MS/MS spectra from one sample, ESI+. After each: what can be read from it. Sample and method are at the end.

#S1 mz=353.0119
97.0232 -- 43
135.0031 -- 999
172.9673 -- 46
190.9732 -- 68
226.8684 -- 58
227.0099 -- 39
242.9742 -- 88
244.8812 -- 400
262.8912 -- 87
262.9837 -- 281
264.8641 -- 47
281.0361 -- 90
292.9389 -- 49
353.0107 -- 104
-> Reads as inorganic or metal-containing ion. Estimated probability 0.80. Retention 2.0 min.

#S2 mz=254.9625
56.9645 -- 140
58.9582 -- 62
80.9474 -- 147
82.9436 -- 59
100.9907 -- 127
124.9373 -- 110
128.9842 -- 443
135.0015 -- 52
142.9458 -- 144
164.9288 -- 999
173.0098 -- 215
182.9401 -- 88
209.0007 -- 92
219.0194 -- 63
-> Reads as inorganic or metal-containing ion. Estimated probability 0.80. Retention 2.0 min.

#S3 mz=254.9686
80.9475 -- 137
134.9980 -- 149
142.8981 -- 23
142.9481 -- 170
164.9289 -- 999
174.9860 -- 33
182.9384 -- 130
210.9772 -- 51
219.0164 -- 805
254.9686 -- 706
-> Reads as inorganic or metal-containing ion. Estimated probability 0.80. Retention 2.0 min.

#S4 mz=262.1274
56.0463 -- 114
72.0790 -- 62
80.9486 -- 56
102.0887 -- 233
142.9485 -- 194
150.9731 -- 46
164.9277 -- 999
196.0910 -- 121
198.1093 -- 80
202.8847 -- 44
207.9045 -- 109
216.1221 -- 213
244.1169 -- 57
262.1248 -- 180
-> Tentative composition C11H20NO6+. This scan alone may not settle the call. Some main peaks are unassigned, so the spectrum may be mixed. Retention 2.0 min.

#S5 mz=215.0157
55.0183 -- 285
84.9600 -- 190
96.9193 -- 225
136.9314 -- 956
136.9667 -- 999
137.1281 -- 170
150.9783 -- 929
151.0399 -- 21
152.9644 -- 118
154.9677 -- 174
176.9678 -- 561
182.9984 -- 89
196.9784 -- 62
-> Reads as inorganic or metal-containing ion. This scan alone may not settle the call. Estimated probability 0.75. Retention 2.0 min.

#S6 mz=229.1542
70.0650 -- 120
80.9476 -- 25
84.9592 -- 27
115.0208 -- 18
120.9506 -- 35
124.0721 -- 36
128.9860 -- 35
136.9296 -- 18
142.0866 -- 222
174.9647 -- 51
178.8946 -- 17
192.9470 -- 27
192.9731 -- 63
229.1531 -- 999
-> Ion formula C11H21N2O3+; adduct and structure open. This scan alone may not settle the call. Estimated probability 0.98. Retention 2.1 min.
Annotated peaks: 70.0650 C4H8N+; 142.0866 C7H12NO2+; 229.1531 C11H21N2O3+ (precursor)
Possible structures for C11H20N2O3 [M]+ (probability): Tmap, CC(C(=O)N1CCCC1C(=O)[O-])[N+](C)(C)C (30%); something else (70%)

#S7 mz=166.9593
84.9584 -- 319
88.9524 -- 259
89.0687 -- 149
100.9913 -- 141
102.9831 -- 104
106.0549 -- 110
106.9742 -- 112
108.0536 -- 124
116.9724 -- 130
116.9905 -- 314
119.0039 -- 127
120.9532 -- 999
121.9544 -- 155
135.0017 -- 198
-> Reads as inorganic or metal-containing ion. This scan alone may not settle the call. Estimated probability 0.75. Retention 2.1 min.

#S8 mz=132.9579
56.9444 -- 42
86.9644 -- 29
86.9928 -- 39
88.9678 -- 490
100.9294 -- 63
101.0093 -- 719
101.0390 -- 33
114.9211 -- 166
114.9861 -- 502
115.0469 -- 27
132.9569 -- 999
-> Reads as inorganic or metal-containing ion. This scan alone may not settle the call. Estimated probability 0.71. Retention 2.1 min.

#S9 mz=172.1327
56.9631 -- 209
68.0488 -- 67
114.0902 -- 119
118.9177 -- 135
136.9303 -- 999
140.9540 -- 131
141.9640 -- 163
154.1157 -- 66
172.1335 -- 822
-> Ion formula C9H18NO2+; adduct and structure open. This scan alone may not settle the call. Some main peaks are unassigned, so the spectrum may be mixed. Retention 2.2 min.

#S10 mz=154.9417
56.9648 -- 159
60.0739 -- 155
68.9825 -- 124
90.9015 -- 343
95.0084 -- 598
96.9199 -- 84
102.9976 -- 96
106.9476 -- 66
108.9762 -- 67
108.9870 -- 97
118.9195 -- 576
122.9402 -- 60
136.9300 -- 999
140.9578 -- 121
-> Reads as inorganic or metal-containing ion. Estimated probability 0.80. Retention 2.2 min.

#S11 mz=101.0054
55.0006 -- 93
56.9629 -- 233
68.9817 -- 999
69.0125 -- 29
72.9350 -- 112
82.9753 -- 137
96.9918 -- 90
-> Reads as inorganic or metal-containing ion. Estimated probability 0.80. Retention 2.2 min.

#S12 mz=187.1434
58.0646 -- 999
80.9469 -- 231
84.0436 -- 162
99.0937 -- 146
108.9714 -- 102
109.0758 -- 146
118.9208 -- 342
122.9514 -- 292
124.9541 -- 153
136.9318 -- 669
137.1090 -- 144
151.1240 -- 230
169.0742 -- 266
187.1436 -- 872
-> Tentative composition C9H19N2O2+. Retention 2.3 min.

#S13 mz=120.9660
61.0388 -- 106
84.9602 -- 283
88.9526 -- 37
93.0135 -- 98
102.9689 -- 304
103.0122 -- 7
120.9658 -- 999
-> Reads as inorganic or metal-containing ion. Estimated probability 0.80. Retention 2.3 min.

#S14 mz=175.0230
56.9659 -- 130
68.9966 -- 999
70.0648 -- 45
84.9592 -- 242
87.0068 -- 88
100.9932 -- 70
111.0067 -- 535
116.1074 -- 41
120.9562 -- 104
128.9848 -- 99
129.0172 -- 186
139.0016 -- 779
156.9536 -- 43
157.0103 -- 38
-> C6H7O6+; most likely C6H6O6 as [M+H]+. No structure assigned. Estimated probability 0.85. Retention 2.3 min.
Annotated peaks: 68.9966 C3HO2+; 87.0068 C3H3O3+; 111.0067 C5H3O3+; 129.0172 C5H5O4+
Possible structures (probability): 3,4-dihydroxyhexa-2,4-dienedioic acid, O=C(O)C=C(O)C(O)=CC(=O)O as [M+H]+ (17%); Citric acid, O=C(O)CC(O)(CC(=O)O)C(=O)O as [M+H-H2O]+ (10%); Aconitic acid, O=C(O)C=C(CC(=O)O)C(=O)O as [M+H]+ (9%); 2,4-dioxohexanedioic acid, O=C(O)CC(=O)CC(=O)C(=O)O as [M+H]+ (in silico) (3%); something else (61%)

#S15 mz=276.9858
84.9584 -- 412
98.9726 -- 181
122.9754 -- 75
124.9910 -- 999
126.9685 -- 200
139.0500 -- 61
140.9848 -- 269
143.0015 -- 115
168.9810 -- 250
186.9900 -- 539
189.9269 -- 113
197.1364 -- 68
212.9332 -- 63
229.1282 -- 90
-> Reads as inorganic or metal-containing ion. Estimated probability 0.80. Retention 2.3 min.

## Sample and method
Source: Mus musculus
Acquired on: 6545 Q-TOF LC/MS
Sample metadata: treatment: ARDS, LPS; latitude and longitude as deposited: 40.00 N, 83.02 W; health: ARDS; extract: chloroform-methanol-water (1:3:1); material: bronchoalveolar lavage fluid
Data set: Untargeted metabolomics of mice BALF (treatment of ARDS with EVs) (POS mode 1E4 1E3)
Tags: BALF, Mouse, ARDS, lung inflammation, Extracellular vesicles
